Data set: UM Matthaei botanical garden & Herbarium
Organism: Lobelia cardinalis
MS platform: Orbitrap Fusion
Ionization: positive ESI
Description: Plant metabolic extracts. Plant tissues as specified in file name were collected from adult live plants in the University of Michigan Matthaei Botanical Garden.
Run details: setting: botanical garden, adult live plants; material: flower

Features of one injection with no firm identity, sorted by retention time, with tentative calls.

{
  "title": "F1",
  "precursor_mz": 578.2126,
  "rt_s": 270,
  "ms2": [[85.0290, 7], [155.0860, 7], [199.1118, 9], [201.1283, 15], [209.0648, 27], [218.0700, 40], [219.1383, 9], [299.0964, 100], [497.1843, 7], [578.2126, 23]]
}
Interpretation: By mass alone: 155.0860 C12H11+, 85.0290 C4H5O2+.

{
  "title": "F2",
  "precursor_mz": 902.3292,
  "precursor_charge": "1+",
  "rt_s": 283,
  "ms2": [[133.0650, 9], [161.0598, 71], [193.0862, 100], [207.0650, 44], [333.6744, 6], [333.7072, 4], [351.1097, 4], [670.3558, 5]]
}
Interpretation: C40H56NO22+; most likely C20H26O11 as [2M+NH4]+. No structure assigned. This ion alone may not settle the call.
Assigned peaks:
- 207.0650 = C11H11O4+
- 193.0862 = C11H13O3+
- 161.0598 = C10H9O2+
- 133.0650 = C9H9O+

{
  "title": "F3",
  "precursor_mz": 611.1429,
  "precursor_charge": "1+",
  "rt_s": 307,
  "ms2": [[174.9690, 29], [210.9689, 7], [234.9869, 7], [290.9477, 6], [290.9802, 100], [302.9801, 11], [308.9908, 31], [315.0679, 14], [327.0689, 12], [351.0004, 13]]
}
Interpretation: Best ion formula, uncertain: C30H27O14+. A better scan would help confirm this.

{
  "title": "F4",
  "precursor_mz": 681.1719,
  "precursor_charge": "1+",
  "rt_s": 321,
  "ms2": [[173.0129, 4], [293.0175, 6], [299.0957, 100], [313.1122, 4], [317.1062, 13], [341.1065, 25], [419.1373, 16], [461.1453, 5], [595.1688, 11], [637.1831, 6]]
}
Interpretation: Ranked ion formulas (unconfirmed): C36H29N2O12+ (score 0.11, explains 85%).

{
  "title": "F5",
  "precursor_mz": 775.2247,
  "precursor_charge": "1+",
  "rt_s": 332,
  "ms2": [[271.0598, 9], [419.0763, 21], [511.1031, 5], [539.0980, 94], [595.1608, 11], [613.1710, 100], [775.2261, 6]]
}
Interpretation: Mass differences fit C6H10O5 to 613.1710, C6H12O6 to 595.1608.

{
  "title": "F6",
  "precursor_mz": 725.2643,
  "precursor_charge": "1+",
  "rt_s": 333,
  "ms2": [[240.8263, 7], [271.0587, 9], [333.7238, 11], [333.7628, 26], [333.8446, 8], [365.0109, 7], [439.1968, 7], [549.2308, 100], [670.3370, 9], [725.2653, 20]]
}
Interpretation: Ranked ion formulas (unconfirmed): C28H46N4O16P+ (score 0.08, explains 49%). Mass differences fit C6H8O6 to 549.2308.

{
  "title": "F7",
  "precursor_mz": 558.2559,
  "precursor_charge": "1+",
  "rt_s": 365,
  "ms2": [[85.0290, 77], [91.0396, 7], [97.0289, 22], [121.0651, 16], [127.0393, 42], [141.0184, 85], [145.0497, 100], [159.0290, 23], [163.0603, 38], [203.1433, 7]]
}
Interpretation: C26H40NO12+; most likely C26H36O12 as [M+NH4]+. No structure assigned. A better scan would help confirm this.
Assigned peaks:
- 203.1433 = C14H19O+
- 163.0603 = C6H11O5+
- 159.0290 = C6H7O5+
- 145.0497 = C6H9O4+
- 141.0184 = C6H5O4+
- 127.0393 = C6H7O3+
- 121.0651 = C8H9O+
- 97.0289 = C5H5O2+
- 91.0396 = C3H7O3+
- 85.0290 = C4H5O2+

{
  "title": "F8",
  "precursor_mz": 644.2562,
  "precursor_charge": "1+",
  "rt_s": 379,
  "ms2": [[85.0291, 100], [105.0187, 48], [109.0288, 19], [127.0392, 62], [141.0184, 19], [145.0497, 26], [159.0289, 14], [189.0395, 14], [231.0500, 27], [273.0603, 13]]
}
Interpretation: C29H42NO15+; most likely C29H38O15 as [M+NH4]+. No structure assigned.
Assigned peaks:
- 273.0603 = C11H13O8+
- 231.0500 = C9H11O7+
- 189.0395 = C7H9O6+
- 159.0289 = C6H7O5+
- 145.0497 = C6H9O4+
- 141.0184 = C6H5O4+
- 127.0392 = C6H7O3+
- 109.0288 = C6H5O2+
- 105.0187 = C3H5O4+
- 85.0291 = C4H5O2+
